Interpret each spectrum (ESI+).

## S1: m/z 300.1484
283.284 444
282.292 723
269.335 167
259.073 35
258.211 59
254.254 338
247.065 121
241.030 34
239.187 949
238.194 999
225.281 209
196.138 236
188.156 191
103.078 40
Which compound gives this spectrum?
Best ion formula, uncertain: C14H23ClN3O2+. This scan alone may not settle the call. Much of the strong signal is not assigned to this ion. RT 271 s.

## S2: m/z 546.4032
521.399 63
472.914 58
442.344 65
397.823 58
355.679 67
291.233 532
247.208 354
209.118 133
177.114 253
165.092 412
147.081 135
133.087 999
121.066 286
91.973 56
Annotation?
[M+NH4]+ of C29H52O8; a weak lead is CCCCCCCCCc1ccc(OCCOCCOCCOCCOCCOCCOCCO)cc1 or something close to it. RT 305 s.
Possible structures for C29H52O8 [M+NH4]+ (probability): CCCCCCCCCc1ccc(OCCOCCOCCOCCOCCOCCOCCO)cc1 (0.21); CCCCCCC(C)(C)c1ccc(OCCOCCOCCOCCOCCOCCOCCO)cc1 (0.17); other (0.62)

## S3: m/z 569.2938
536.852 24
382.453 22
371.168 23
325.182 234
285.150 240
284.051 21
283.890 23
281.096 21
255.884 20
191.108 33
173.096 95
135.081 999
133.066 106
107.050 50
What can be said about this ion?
Peaks explained: 285.150 C18H21O3+, 135.081 C9H11O+. [M+H]+ of C36H40O6; a weak lead is CC(C)(c1ccc(O)cc1)c1ccc(OCC(O)COc2ccc(C(C)(C)c3ccc(OCC4CO4)cc3)cc2)cc1 or something close to it. Class: Benzene and substituted derivatives. RT 318 s.
Possible structures for C36H40O6 [M+H]+ (probability): CC1(C)c2ccc(cc2)OCC(O)COc2ccc(cc2)C(C)(C)c2ccc(cc2)OCC(O)COc2ccc1cc2 (0.30); CC(C)(c1ccc(O)cc1)c1ccc(OCC(O)COc2ccc(C(C)(C)c3ccc(OCC4CO4)cc3)cc2)cc1 (0.25); other (0.45)

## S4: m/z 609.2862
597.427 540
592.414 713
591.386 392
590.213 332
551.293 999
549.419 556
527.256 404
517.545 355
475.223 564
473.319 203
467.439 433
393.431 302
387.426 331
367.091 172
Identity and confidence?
Composition C36H42NaO7+; not identified further. This ion alone may not settle the call. Much of the strong signal is not assigned to this ion. RT 265 s.

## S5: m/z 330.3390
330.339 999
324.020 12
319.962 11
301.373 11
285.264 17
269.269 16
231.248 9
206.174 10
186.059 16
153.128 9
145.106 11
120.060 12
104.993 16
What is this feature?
Best ion formula, uncertain: C20H44NO2+. This scan alone may not settle the call. RT 244 s.

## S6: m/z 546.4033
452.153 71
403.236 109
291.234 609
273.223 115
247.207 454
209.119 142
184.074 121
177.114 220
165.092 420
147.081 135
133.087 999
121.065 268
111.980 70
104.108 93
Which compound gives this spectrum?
Fragments: 291.234 C19H31O2+, 247.207 C17H27O+. [M+NH4]+ of C29H52O8; a weak lead is CCCCCCCCCc1ccc(OCCOCCOCCOCCOCCOCCOCCO)cc1 or something close to it. RT 335 s.
Possible structures for C29H52O8 [M+NH4]+ (probability): CCCCCCCCCc1ccc(OCCOCCOCCOCCOCCOCCOCCO)cc1 (0.21); CCCCCCC(C)(C)c1ccc(OCCOCCOCCOCCOCCOCCOCCO)cc1 (0.17); other (0.62)

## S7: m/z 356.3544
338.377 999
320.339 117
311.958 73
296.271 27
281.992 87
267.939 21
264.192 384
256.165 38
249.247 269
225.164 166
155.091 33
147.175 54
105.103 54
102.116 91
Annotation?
Composition C22H46NO2+; not identified further. Much of the strong signal is not assigned to this ion. RT 293 s.

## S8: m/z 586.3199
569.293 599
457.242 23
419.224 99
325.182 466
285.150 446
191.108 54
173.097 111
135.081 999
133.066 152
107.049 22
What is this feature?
Neutral losses: NH3 to 569.293. Assigned ions: 569.293 C36H41O6+, 325.182 C21H25O3+, 135.081 C9H11O+. [M+NH4]+ of C36H40O6; a weak lead is CC(C)(c1ccc(O)cc1)c1ccc(OCC(O)COc2ccc(C(C)(C)c3ccc(OCC4CO4)cc3)cc2)cc1 or something close to it. Class: Benzene and substituted derivatives. RT 326 s.
Possible structures for C36H40O6 [M+NH4]+ (probability): CC(C)(c1ccc(O)cc1)c1ccc(OCC(O)COc2ccc(C(C)(C)c3ccc(OCC4CO4)cc3)cc2)cc1 (0.39); CC1(C)c2ccc(cc2)OCC(O)COc2ccc(cc2)C(C)(C)c2ccc(cc2)OCC(O)COc2ccc1cc2 (0.32); other (0.29)

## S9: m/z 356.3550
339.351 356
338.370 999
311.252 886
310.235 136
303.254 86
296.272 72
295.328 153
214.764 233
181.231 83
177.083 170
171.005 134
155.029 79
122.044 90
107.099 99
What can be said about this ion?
Best ion formula, uncertain: C22H46NO2+. This scan alone may not settle the call. Much of the strong signal is not assigned to this ion. RT 249 s.

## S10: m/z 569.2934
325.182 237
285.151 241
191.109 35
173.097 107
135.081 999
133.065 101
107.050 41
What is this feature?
Fragment formulas: 325.182 C21H25O3+, 285.151 C18H21O3+, 135.081 C9H11O+. [M+H]+ of C36H40O6; a weak lead is CC(C)(c1ccc(O)cc1)c1ccc(OCC(O)COc2ccc(C(C)(C)c3ccc(OCC4CO4)cc3)cc2)cc1 or something close to it. Class: Benzene and substituted derivatives. RT 329 s.
Possible structures for C36H40O6 [M+H]+ (probability): CC1(C)c2ccc(cc2)OCC(O)COc2ccc(cc2)C(C)(C)c2ccc(cc2)OCC(O)COc2ccc1cc2 (0.30); CC(C)(c1ccc(O)cc1)c1ccc(OCC(O)COc2ccc(C(C)(C)c3ccc(OCC4CO4)cc3)cc2)cc1 (0.25); other (0.45)

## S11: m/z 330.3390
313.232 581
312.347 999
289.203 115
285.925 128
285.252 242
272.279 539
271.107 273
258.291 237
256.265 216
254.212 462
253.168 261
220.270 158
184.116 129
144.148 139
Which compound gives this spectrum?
Composition C20H44NO2+; not identified further. This scan alone may not settle the call. Much of the strong signal is not assigned to this ion. RT 244 s.

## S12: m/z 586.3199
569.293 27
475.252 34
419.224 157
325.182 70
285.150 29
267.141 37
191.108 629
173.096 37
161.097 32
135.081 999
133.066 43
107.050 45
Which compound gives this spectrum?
Assigned ions: 419.224 C27H31O4+, 325.182 C21H25O3+, 191.108 C12H15O2+, 135.081 C9H11O+, 133.066 C9H9O+, 107.050 C7H7O+. Tentatively CC(C)(c1ccc(O)cc1)c1ccc(OCC(O)COc2ccc(C(C)(C)c3ccc(OCC4CO4)cc3)cc2)cc1 (C36H40O6, [M+NH4]+). Class: Benzene and substituted derivatives. RT 338 s.
Possible structures for C36H40O6 [M+NH4]+ (probability): CC(C)(c1ccc(O)cc1)c1ccc(OCC(O)COc2ccc(C(C)(C)c3ccc(OCC4CO4)cc3)cc2)cc1 (0.57); CC1(C)c2ccc(cc2)OCC(O)COc2ccc(cc2)C(C)(C)c2ccc(cc2)OCC(O)COc2ccc1cc2 (0.12); other (0.31)

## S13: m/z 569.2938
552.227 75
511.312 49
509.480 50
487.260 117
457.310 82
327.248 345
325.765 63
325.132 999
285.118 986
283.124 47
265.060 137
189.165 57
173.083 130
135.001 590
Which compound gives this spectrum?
Best ion formula, uncertain: C36H41O6+. This scan alone may not settle the call. Much of the strong signal is not assigned to this ion. RT 319 s.

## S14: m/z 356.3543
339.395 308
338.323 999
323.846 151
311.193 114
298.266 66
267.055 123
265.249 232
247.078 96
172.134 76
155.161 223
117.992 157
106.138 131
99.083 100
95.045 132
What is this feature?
Composition C22H46NO2+; not identified further. Much of the strong signal is not assigned to this ion. RT 323 s.

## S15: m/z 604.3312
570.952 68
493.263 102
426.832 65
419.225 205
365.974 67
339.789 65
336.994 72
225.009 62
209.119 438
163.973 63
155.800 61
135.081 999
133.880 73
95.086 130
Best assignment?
Fragments with one fitting formula: 135.081 C9H11O+, 95.086 C7H11+. RT 267 s.

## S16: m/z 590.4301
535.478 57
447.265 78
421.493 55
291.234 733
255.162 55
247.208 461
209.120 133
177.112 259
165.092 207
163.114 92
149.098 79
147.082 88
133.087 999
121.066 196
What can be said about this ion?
Main product ions: 291.234 C19H31O2+, 247.208 C17H27O+, 165.092 C10H13O2+, 149.098 C10H13O+, 121.066 C8H9O+. [M+NH4]+ of C31H56O9; a weak lead is CCCCCCCCCc1ccc(OCCOCCOCCOCCOCCOCCOCCOCCO)cc1 or something close to it. RT 345 s.
Possible structures for C31H56O9 [M+NH4]+ (probability): CCCCCCCCCc1ccc(OCCOCCOCCOCCOCCOCCOCCOCCO)cc1 (0.29); CCC(C)CCC(CC)c1ccc(OCCOCCOCCOCCOCCOCCOCCOCCO)cc1 (0.04); CCCCCCC(C)(C)c1ccc(OCCOCCOCCOCCOCCOCCOCCOCCO)cc1 (0.04); CCCCC(CCCC)c1ccc(OCCOCCOCCOCCOCCOCCOCCOCCO)cc1 (0.03); other (0.60)

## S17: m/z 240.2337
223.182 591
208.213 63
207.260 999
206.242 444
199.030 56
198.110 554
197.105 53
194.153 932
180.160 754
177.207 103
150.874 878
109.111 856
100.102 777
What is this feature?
Best ion formula, uncertain: C15H30NO+. This scan alone may not settle the call. Much of the strong signal is not assigned to this ion. RT 337 s.

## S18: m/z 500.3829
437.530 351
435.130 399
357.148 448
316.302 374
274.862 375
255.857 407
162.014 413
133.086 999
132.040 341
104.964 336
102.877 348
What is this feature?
Composition C24H54NO9+; not identified further. This scan alone may not settle the call. RT 284 s.

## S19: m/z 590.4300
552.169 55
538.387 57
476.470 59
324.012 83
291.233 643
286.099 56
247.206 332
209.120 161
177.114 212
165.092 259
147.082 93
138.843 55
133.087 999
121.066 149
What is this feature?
Assigned ions: 291.233 C19H31O2+, 247.206 C17H27O+, 165.092 C10H13O2+, 147.082 C10H11O+, 121.066 C8H9O+. [M+NH4]+ of C31H56O9; a weak lead is CCCCCCCCCc1ccc(OCCOCCOCCOCCOCCOCCOCCOCCO)cc1 or something close to it. RT 334 s.
Possible structures for C31H56O9 [M+NH4]+ (probability): CCCCCCCCCc1ccc(OCCOCCOCCOCCOCCOCCOCCOCCO)cc1 (0.29); CCC(C)CCC(CC)c1ccc(OCCOCCOCCOCCOCCOCCOCCOCCO)cc1 (0.04); CCCCCCC(C)(C)c1ccc(OCCOCCOCCOCCOCCOCCOCCOCCO)cc1 (0.04); CCCCC(CCCC)c1ccc(OCCOCCOCCOCCOCCOCCOCCOCCO)cc1 (0.03); other (0.60)

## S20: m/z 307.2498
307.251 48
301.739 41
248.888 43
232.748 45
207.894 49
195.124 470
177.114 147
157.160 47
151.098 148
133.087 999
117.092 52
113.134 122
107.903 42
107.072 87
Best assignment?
Fragments: 195.124 C8H19O5+, 151.098 C6H15O4+, 133.087 C6H13O3+. [M+H]+ of C16H34O5, probably CCCCCCCCOCCOCCOCCOCCO. Class: Organooxygen compounds. RT 294 s.
Possible structures for C16H34O5 [M+H]+ (probability): CCCCCCCCOCCOCCOCCOCCO (0.82); other (0.18)

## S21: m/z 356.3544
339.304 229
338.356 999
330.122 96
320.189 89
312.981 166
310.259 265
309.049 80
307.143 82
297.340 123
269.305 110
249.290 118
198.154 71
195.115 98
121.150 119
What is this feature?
Best ion formula, uncertain: C22H46NO2+. Much of the strong signal is not assigned to this ion. RT 281 s.

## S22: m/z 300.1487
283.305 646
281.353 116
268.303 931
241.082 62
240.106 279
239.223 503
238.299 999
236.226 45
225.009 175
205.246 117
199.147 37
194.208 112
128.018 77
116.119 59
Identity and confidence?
Best ion formula, uncertain: C14H23ClN3O2+. This scan alone may not settle the call. Much of the strong signal is not assigned to this ion. RT 260 s.

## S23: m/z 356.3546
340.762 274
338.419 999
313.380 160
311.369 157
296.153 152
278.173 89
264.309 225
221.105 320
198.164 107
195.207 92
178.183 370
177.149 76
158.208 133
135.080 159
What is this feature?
Best ion formula, uncertain: C22H46NO2+. Much of the strong signal is not assigned to this ion. RT 333 s.

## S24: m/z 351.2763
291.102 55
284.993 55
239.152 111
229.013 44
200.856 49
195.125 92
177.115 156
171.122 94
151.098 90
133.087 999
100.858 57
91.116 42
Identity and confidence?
Best ion formula, uncertain: C18H39O6+. This scan alone may not settle the call. RT 289 s.
Possible structures for C18H38O6 [M+H]+ (probability): 3,6,9,12,15-Pentaoxatricosan-1-ol, CCCCCCCCOCCOCCOCCOCCOCCO (0.29); CCCCC(CCC)OCCOCCOCCOCCOCCO (0.04); other (0.67)

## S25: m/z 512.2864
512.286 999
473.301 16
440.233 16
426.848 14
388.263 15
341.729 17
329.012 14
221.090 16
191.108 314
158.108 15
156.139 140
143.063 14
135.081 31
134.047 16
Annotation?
Fragments with one fitting formula: 156.139 C9H18NO+, 135.081 C9H11O+. RT 257 s.

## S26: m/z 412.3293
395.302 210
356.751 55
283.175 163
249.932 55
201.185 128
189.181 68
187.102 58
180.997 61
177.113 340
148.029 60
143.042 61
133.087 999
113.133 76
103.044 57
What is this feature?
Neutral losses: NH3 to 395.302. Best ion formula, uncertain: C20H46NO7+. This ion alone may not settle the call. RT 291 s.

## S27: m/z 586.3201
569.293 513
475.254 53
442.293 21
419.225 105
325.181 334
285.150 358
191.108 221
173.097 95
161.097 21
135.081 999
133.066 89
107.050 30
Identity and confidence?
Neutral losses: NH3 to 569.293. [M+NH4]+ of C36H40O6; a weak lead is CC(C)(c1ccc(O)cc1)c1ccc(OCC(O)COc2ccc(C(C)(C)c3ccc(OCC4CO4)cc3)cc2)cc1 or something close to it. Class: Benzene and substituted derivatives. RT 316 s.
Possible structures for C36H40O6 [M+NH4]+ (probability): CC(C)(c1ccc(O)cc1)c1ccc(OCC(O)COc2ccc(C(C)(C)c3ccc(OCC4CO4)cc3)cc2)cc1 (0.39); CC1(C)c2ccc(cc2)OCC(O)COc2ccc(cc2)C(C)(C)c2ccc(cc2)OCC(O)COc2ccc1cc2 (0.32); other (0.29)

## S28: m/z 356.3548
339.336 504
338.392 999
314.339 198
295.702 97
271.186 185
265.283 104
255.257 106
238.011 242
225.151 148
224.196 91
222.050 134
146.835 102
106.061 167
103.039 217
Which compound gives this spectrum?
Best ion formula, uncertain: C22H46NO2+. Much of the strong signal is not assigned to this ion. RT 259 s.

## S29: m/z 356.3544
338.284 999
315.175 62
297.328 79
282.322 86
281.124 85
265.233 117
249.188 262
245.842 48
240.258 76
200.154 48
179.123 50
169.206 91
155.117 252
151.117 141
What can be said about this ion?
Composition C22H46NO2+; not identified further. Much of the strong signal is not assigned to this ion. RT 302 s.

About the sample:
Source: Homo sapiens
Acquired on: LTQ Orbitrap Velos
Preparation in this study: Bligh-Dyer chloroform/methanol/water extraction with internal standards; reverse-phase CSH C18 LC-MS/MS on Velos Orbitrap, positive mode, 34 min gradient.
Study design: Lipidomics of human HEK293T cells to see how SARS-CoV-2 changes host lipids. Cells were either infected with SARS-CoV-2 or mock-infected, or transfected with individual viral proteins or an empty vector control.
Time: 48 h
Treatment: viral protein E plasmid
Strain: HEK293T
Material: cells
Study: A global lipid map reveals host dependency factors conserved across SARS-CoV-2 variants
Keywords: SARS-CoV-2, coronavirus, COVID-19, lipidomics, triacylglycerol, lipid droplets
